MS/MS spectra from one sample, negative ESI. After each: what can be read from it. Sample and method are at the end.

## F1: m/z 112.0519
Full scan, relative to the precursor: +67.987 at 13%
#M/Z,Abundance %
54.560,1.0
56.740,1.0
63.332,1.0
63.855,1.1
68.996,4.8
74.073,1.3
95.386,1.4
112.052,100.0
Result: Tentative composition C4H6N3O-. A better scan would help confirm this. RT 246 s. Energy setting: 40.

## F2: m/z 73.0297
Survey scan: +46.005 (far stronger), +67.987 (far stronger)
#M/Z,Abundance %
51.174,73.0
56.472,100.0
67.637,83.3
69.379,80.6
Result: Tentative composition C3H5O2-. A better scan would help confirm this. Much of the strong signal is not assigned to this ion. RT 249 s. Energy setting: 40.

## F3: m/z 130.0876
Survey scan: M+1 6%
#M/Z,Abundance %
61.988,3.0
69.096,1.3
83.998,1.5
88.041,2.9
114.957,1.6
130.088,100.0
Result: Ion formula C6H12NO2-; adduct and structure open. RT 240 s. Energy setting: 40.

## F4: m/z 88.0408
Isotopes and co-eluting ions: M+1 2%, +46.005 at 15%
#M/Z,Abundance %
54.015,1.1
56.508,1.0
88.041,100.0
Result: Ion formula C3H6NO2-; adduct and structure open. A better scan would help confirm this. RT 240 s. Energy setting: 40.

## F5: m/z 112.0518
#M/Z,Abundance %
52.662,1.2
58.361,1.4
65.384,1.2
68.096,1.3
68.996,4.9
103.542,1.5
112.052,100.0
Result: Ion formula C4H6N3O-; adduct and structure open. A better scan would help confirm this. RT 257 s. Energy setting: 40.

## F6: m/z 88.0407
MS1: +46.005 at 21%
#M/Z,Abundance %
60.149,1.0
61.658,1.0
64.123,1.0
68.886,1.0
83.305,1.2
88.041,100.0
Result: Tentative composition C3H6NO2-. A better scan would help confirm this. RT 252 s. Energy setting: 40.

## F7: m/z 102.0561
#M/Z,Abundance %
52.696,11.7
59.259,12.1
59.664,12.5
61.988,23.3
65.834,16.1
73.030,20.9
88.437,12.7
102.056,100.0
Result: Ion formula C4H8NO2-; adduct and structure open. The spectrum may be mixed. RT 259 s. Energy setting: 40.

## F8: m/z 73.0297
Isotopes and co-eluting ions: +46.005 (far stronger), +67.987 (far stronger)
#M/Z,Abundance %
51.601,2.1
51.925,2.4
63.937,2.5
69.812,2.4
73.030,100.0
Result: Ion formula C3H5O2-; adduct and structure open. May be an in-source fragment. RT 244 s. Energy setting: 40.

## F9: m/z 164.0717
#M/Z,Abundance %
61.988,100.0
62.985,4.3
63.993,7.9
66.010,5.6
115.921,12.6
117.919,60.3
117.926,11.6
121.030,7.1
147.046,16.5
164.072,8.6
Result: Ion formula C9H10NO2-; adduct and structure open. Much of the strong signal is not assigned to this ion. The spectrum may be mixed. RT 256 s. Energy setting: 40.

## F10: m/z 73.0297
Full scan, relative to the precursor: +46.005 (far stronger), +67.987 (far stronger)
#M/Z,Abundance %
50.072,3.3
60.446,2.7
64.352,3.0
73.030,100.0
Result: Tentative composition C3H5O2-. A better scan would help confirm this. RT 256 s. Energy setting: 40.

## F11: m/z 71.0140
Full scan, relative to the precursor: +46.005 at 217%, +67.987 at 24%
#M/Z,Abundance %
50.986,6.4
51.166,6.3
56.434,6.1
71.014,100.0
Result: Ion formula C3H3O2-; adduct and structure open. A better scan would help confirm this. RT 239 s. Energy setting: 40.

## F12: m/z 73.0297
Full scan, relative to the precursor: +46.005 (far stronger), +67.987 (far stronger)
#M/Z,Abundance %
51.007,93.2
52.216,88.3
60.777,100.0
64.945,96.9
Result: Ion formula C3H5O2-; adduct and structure open. May be an in-source fragment. Much of the strong signal is not assigned to this ion. RT 237 s. Energy setting: 40.

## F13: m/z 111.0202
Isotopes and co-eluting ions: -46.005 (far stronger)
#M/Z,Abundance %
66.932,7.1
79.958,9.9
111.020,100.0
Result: Reads as inorganic or metal-containing ion. Confidence 0.80. RT 237 s. Energy setting: 40.

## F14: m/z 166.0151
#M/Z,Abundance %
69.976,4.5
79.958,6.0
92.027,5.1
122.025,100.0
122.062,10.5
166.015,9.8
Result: [M-H]- of C7H5NO4; best candidate, uncertain: 4-Nitrobenzoic acid, O=C(O)c1ccc([N+](=O)[O-])cc1. Confidence 0.51. RT 235 s. Energy setting: 40.
Annotated peaks: 122.025: C6H4NO2- loss of CO2; 166.015: precursor
Structure candidates for C7H5NO4 [M-H]-, most likely first: 4-Nitrobenzoic acid, O=C(O)c1ccc([N+](=O)[O-])cc1 0.51; 3-Nitrobenzoic acid, O=C(O)c1cccc([N+](=O)[O-])c1 0.03; none of these 0.46

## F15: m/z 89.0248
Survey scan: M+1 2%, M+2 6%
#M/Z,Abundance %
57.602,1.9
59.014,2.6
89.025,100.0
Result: C3H5O3-; most likely C3H6O3 as [M-H]-. No structure assigned. A better scan would help confirm this. Confidence 0.92. RT 251 s. Energy setting: 40.
Annotated peaks: 59.014: C2H3O2- loss of CH2O; 89.025: precursor
Structure candidates for C3H6O3 [M-H]-, most likely first: 3-hydroxypropionic acid, O=C(O)CCO 0.26; Methoxyacetic acid, COCC(=O)O 0.07; Lactic acid, CC(O)C(=O)O 0.07; Dihydroxyacetone, O=C(CO)CO 0.06; 3-(hydroxymethyl)oxiran-2-ol, OCC1OC1O 0.03; none of these 0.51

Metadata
Species: Mus musculus
MS platform: Thermo Q Exactive Plus Orbitrap
Dose: 20 ng/mL
Genotype: wild type
Material: bone marrow-derived macrophages
Treatment: IL-4
Time: 16 hours
Sample: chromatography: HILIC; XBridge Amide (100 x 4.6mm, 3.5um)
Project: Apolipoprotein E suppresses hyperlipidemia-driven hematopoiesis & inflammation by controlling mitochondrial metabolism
